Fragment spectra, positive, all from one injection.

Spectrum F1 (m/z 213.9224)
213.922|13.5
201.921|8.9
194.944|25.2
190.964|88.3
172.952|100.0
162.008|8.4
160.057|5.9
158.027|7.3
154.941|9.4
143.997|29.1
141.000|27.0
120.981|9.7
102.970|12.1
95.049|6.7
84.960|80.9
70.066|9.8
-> Likely inorganic or metal-containing ion. Confidence 0.80. The spectrum may be mixed. Retention 5.8 min. Energy setting: 30.

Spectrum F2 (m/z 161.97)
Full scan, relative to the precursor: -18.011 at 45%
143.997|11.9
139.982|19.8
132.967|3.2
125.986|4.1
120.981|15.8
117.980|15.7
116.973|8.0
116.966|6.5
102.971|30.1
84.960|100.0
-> Likely inorganic or metal-containing ion. Confidence 0.80. Retention 5.8 min. Energy setting: 30.

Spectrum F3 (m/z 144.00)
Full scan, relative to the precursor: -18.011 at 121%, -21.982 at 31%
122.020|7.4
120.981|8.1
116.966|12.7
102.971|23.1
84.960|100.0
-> Likely inorganic or metal-containing ion. Confidence 0.80. Retention 5.8 min. Energy setting: 30.

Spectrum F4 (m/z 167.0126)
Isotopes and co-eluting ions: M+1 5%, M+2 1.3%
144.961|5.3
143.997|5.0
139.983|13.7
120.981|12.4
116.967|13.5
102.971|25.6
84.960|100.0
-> Likely inorganic or metal-containing ion. Confidence 0.80. Retention 5.8 min. Energy setting: 30.

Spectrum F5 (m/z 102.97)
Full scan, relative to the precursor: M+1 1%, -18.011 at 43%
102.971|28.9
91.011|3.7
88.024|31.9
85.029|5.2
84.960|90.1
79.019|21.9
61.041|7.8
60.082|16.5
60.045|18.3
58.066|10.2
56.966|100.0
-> Likely inorganic or metal-containing ion. Confidence 0.80. Retention 5.8 min. Energy setting: 30.

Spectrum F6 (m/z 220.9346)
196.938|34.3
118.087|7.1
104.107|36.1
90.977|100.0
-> Likely inorganic or metal-containing ion. Confidence 0.65. Retention 5.8 min. Energy setting: 30.

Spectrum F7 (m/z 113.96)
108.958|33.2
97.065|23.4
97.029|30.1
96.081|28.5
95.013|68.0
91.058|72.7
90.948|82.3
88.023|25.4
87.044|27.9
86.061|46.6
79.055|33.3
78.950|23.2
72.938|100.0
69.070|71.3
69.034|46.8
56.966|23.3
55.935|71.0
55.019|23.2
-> Unknown. Retention 5.8 min. Energy setting: 30.

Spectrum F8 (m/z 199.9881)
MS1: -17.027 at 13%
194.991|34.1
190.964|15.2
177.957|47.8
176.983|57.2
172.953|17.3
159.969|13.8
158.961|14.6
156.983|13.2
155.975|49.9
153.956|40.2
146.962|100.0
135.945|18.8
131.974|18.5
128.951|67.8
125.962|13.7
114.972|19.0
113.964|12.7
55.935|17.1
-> Likely inorganic or metal-containing ion. Confidence 0.80. Retention 5.9 min. Energy setting: 30.

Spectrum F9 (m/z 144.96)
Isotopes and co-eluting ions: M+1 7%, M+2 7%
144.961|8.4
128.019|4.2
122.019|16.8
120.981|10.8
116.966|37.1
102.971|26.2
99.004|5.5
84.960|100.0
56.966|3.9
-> Likely inorganic or metal-containing ion. Confidence 0.80. Retention 5.8 min. Energy setting: 30.

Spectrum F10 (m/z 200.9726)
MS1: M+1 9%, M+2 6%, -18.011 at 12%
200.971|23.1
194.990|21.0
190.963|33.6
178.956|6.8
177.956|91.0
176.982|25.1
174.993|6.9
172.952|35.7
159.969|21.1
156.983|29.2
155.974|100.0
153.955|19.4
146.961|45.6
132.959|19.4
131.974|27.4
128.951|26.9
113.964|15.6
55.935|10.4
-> Likely inorganic or metal-containing ion. Confidence 0.80. Retention 5.8 min. Energy setting: 30.

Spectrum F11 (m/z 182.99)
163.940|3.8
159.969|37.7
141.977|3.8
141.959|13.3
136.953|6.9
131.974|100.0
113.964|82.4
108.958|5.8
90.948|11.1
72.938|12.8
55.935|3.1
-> Likely inorganic or metal-containing ion. Confidence 0.80. Retention 5.8 min. Energy setting: 30.

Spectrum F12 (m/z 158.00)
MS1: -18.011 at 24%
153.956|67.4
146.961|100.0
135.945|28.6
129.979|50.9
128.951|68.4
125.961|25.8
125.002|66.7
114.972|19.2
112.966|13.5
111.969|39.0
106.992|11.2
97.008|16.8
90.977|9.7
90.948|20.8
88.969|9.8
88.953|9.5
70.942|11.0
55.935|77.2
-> Likely inorganic or metal-containing ion. Confidence 0.80. Retention 5.8 min. Energy setting: 30.

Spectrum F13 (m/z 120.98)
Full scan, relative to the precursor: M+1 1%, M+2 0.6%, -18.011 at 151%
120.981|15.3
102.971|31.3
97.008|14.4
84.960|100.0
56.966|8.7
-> Likely inorganic or metal-containing ion. Confidence 0.80. Retention 5.8 min. Energy setting: 30.

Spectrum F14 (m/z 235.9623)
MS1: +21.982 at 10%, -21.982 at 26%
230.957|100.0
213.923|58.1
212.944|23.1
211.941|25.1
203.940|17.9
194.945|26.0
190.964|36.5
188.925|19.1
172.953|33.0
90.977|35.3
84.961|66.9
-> Likely inorganic or metal-containing ion. Confidence 0.80. Retention 5.9 min. Energy setting: 30.

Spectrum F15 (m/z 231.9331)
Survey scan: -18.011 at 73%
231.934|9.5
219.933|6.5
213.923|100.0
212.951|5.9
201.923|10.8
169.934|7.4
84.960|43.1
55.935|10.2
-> Likely inorganic or metal-containing ion. Confidence 0.80. Retention 5.8 min. Energy setting: 30.

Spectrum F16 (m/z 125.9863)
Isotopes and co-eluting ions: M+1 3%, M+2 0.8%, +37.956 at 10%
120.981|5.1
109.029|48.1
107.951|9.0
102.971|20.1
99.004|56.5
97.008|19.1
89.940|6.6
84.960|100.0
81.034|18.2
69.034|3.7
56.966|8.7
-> Likely inorganic or metal-containing ion. Confidence 0.80. Retention 5.8 min. Energy setting: 30.

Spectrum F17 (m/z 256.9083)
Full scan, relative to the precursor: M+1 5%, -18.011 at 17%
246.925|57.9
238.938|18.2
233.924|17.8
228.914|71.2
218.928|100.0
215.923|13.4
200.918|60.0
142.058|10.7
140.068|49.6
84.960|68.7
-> Likely inorganic or metal-containing ion. Confidence 0.80. Retention 5.8 min. Energy setting: 30.

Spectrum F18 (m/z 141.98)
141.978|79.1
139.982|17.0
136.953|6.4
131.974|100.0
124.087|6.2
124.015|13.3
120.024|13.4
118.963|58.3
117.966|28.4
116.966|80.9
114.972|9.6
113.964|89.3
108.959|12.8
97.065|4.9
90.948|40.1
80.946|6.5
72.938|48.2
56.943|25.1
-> Likely inorganic or metal-containing ion. Confidence 0.80. The spectrum may be mixed. Retention 5.8 min. Energy setting: 30.

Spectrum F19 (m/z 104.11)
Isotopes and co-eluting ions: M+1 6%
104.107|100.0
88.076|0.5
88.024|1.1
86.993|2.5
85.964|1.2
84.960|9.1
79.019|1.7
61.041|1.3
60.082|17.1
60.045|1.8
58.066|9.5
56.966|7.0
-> Not annotated. Retention 5.7 min. Energy setting: 30.

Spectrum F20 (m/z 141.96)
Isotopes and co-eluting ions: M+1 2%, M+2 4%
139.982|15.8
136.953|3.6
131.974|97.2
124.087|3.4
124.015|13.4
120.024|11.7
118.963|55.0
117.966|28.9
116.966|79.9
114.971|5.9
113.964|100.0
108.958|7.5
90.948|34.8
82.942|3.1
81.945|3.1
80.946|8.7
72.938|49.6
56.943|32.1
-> Likely inorganic or metal-containing ion. Confidence 0.80. Retention 5.9 min. Energy setting: 30.

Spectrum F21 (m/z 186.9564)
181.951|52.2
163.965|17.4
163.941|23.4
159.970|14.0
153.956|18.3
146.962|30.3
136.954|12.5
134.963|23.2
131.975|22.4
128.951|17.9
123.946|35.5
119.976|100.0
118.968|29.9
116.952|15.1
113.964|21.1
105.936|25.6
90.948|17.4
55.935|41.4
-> Likely inorganic or metal-containing ion. Confidence 0.80. Retention 5.8 min. Energy setting: 30.

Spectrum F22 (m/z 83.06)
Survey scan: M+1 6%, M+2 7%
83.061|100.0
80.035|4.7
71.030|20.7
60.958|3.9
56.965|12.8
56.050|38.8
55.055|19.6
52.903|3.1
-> Small ions: 56.050 C3H6N+, 55.055 C4H7+. Retention 5.8 min. Energy setting: 30.

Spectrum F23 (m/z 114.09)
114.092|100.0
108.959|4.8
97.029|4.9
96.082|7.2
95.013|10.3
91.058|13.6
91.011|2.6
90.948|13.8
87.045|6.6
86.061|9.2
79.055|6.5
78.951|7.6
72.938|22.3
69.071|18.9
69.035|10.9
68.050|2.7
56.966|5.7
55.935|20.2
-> Small ions: 86.061 C4H8NO+, 68.050 C4H6N+. The spectrum may be mixed. Retention 5.8 min. Energy setting: 30.

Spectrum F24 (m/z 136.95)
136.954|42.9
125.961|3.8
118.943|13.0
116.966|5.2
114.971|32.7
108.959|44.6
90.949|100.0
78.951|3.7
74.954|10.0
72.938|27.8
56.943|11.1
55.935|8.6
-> Likely inorganic or metal-containing ion. Confidence 0.80. Retention 5.9 min. Energy setting: 30.

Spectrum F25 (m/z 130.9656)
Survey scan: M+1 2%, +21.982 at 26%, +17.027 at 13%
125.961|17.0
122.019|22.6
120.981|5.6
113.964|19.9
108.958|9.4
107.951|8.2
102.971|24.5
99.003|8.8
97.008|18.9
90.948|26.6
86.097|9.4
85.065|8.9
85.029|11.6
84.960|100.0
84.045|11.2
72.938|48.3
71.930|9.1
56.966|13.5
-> Likely inorganic or metal-containing ion. Confidence 0.80. Retention 5.8 min. Energy setting: 30.

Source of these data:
Organism: Zea mays
Acquired on: Thermo Q Exactive Orbitrap
Study design: Maize plants were grown under different temperature regimes (normal, hot day, hot day and hot night). Developing kernels were sampled at several days after pollination.
Material: Maize kernel
Method: positive mode
Time: 16 days after pollination
Treatment: control temperature (normal day / normal night)
Run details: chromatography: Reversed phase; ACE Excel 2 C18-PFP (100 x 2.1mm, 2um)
Data set: 2014 Biotron Experiment Metabolites
Accession: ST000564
